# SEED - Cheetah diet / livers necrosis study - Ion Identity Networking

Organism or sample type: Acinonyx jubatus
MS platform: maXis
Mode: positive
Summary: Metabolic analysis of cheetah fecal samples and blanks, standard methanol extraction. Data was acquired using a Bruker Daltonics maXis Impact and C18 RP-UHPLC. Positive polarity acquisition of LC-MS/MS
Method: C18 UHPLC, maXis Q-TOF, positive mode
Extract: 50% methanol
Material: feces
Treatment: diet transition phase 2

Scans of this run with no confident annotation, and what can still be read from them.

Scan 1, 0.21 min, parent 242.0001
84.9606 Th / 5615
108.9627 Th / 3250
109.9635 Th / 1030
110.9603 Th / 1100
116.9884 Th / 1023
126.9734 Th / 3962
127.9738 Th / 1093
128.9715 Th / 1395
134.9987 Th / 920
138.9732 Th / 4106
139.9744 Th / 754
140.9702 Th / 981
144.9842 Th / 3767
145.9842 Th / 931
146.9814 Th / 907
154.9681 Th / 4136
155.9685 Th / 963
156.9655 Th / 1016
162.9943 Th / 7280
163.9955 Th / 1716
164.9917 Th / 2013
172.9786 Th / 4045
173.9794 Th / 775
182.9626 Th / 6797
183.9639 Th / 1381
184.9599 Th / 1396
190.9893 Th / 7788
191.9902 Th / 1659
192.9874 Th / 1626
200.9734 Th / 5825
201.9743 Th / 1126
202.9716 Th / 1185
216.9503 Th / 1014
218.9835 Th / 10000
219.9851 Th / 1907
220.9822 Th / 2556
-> Reads as inorganic or metal-containing ion.

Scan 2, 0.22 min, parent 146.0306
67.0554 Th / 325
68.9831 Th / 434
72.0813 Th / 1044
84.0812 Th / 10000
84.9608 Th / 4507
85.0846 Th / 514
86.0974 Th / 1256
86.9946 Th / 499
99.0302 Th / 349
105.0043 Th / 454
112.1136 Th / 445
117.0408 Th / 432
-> No formula scored well. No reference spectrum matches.

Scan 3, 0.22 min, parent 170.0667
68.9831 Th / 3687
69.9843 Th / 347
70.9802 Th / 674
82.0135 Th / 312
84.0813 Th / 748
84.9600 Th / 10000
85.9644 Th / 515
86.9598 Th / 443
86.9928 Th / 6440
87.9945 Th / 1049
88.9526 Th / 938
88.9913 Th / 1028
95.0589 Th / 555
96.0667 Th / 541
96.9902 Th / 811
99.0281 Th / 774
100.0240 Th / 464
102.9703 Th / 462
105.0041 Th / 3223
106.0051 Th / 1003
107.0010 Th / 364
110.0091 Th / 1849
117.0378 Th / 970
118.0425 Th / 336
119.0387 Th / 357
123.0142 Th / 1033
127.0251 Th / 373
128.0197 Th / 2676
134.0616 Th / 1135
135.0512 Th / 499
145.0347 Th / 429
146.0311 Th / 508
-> Precursor loses C3H6 to 128.0197. No formula scored well. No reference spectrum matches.

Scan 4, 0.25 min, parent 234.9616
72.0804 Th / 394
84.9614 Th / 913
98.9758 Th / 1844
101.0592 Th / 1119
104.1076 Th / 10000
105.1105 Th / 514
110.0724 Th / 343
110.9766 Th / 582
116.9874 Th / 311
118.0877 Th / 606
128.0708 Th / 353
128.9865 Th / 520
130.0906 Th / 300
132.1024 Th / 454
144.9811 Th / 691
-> Reads as inorganic or metal-containing ion. A better scan would help confirm this.

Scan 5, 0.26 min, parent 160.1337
60.0823 Th / 591
70.0661 Th / 668 "C4H8N+"
82.0653 Th / 316
83.0494 Th / 4001 "C5H7O+"
84.0815 Th / 2355 "C5H10N+"
84.9619 Th / 320
87.0439 Th / 355 "C4H7O2+"
95.0475 Th / 401
98.0964 Th / 1003 "C6H12N+"
100.0748 Th / 1065
101.0605 Th / 6973 "C5H9O2+"
102.0621 Th / 332
103.0450 Th / 324
112.1134 Th / 482 "C7H14N+"
117.0597 Th / 316
130.0854 Th / 344
158.1174 Th / 8687
160.1338 Th / 10000 "precursor"
-> Ion formula C8H18NO2+; adduct and structure open.

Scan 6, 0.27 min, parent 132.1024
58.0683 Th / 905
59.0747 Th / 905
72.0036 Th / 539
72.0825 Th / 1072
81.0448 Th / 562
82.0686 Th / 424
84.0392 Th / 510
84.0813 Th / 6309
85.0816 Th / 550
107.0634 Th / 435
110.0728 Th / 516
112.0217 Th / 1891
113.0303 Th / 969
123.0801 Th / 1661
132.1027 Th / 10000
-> Ion formula C6H14NO2+; adduct and structure open.

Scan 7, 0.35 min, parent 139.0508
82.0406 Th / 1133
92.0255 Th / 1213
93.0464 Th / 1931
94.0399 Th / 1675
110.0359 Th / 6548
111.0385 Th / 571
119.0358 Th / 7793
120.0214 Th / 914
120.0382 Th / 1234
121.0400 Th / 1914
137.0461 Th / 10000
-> [M+H]+ of C6H6N2O2, probably Urocanic acid, O=C(O)C=Cc1cnc[nH]1. Some main peaks are unassigned, so the spectrum may be mixed.

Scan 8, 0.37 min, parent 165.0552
65.0398 Th / 698 "C5H5+"
77.0401 Th / 3525
84.0824 Th / 649
84.9603 Th / 996
91.0549 Th / 3677 "C7H7+"
92.0597 Th / 468
93.0453 Th / 311
95.0503 Th / 10000 "C6H7O+"
96.0548 Th / 771
103.0541 Th / 390
105.0431 Th / 1392
106.0461 Th / 408
107.0496 Th / 358
110.0705 Th / 513
119.0496 Th / 3611 "C8H7O+"
120.0584 Th / 523
123.0443 Th / 3713 "C7H7O2+"
124.0497 Th / 651
149.0469 Th / 599
149.0697 Th / 309
-> Best ion formula, uncertain: C9H9O3+. A better scan would help confirm this.

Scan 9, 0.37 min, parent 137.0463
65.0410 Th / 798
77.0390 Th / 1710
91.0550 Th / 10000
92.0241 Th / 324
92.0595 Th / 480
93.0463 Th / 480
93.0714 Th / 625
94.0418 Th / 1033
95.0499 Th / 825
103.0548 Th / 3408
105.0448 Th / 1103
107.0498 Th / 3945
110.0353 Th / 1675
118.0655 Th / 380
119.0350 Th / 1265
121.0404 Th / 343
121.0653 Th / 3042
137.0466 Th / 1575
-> Ion formula C5H5N4O+; adduct and structure open. Some main peaks are unassigned, so the spectrum may be mixed.

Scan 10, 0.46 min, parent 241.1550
84.0809 Th / 1243 "C5H10N+"
91.0553 Th / 239 "C7H7+"
98.0972 Th / 156 "C6H12N+"
100.1106 Th / 138
109.0755 Th / 149 "C6H9N2+"
110.0718 Th / 251
116.0725 Th / 223
126.0549 Th / 217 "C6H8NO2+"
128.1071 Th / 1056 "C7H14NO+"
129.1033 Th / 159 "C6H13N2O+"
136.0745 Th / 512
144.1042 Th / 306
168.1044 Th / 179
175.1153 Th / 148
196.0975 Th / 1613 "C10H14NO3+"
197.0964 Th / 233
198.9836 Th / 143
213.1620 Th / 195
216.9977 Th / 174
241.1545 Th / 10000 "precursor"
-> Ion formula C12H21N2O3+; adduct and structure open. A better scan would help confirm this.

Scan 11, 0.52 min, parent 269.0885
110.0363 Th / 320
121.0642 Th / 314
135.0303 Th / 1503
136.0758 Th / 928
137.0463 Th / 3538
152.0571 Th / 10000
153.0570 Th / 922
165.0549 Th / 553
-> Ion formula C10H13N4O5+; adduct and structure open.

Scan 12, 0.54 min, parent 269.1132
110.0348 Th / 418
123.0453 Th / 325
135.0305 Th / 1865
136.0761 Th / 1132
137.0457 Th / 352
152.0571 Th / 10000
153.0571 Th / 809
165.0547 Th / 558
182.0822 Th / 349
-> Ion formula C12H17N2O5+; adduct and structure open. A better scan would help confirm this.

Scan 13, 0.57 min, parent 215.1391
70.0657 Th / 2443 "C4H8N+"
72.0821 Th / 10000
84.0817 Th / 668 "C5H10N+"
116.0708 Th / 8940 "C5H10NO2+"
117.0762 Th / 614
118.0867 Th / 531 "C5H12NO2+"
125.0705 Th / 585 "C6H9N2O+"
130.0856 Th / 361
-> Likely formula C10H18N2O3 ([M+H]+, ion C10H19N2O3+). Likely class: Carboxylic acids and derivatives. A better scan would help confirm this.

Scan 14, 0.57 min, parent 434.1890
84.0813 Th / 250 "C5H10N+"
112.0410 Th / 601
112.1119 Th / 370 "C7H14N+"
127.0868 Th / 2056 "C6H11N2O+"
151.0857 Th / 376
159.0585 Th / 911 "C6H11N2OS+"
169.0976 Th / 4543 "C8H13N2O2+"
170.1019 Th / 514
183.1137 Th / 846 "C9H15N2O2+"
198.1604 Th / 272 "C10H20N3O+"
200.0853 Th / 252 "C8H14N3OS+"
201.0690 Th / 3350 "C8H13N2O2S+"
215.0891 Th / 324 "C14H15S+"
218.0949 Th / 357
235.0602 Th / 660 "C10H9N3O4+•"
240.1704 Th / 771 "C12H22N3O2+"
257.1986 Th / 991 "C12H25N4O2+"
258.2053 Th / 252
266.0992 Th / 399 "C9H20N3O2S2+"
267.1833 Th / 294 "C13H23N4O2+"
272.1447 Th / 953
274.1486 Th / 269
289.1673 Th / 758
304.1146 Th / 466 "C12H22N3O2S2+"
306.1282 Th / 1074 "C15H20N3O2S+"
323.1580 Th / 1727 "C12H27N4O2S2+"
324.1585 Th / 357
325.1550 Th / 348
347.1574 Th / 323 "C14H27N4O2S2+"
374.1690 Th / 1028 "C15H28N5O2S2+"
375.1608 Th / 399
392.1790 Th / 1298 "C15H30N5O3S2+"
393.1826 Th / 285
416.1791 Th / 1112 "C17H30N5O3S2+"
417.1719 Th / 519
434.1887 Th / 10000 "precursor"
-> Likely formula C17H31N5O4S2 ([M+H]+, ion C17H32N5O4S2+). A better scan would help confirm this.

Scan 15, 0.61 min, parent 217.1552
70.0663 Th / 1439 "C4H8N+"
72.0818 Th / 10000 "C4H10N+"
73.0856 Th / 834
116.0711 Th / 2581 "C5H10NO2+"
117.0738 Th / 414
-> Best ion formula, uncertain: C10H21N2O3+. The call may need more than this one scan.
Candidates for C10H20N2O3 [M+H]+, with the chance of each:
- Valylvaline, CC(C)C(N)C(=O)NC(C(=O)O)C(C)C: 0.11
- something else: 0.89
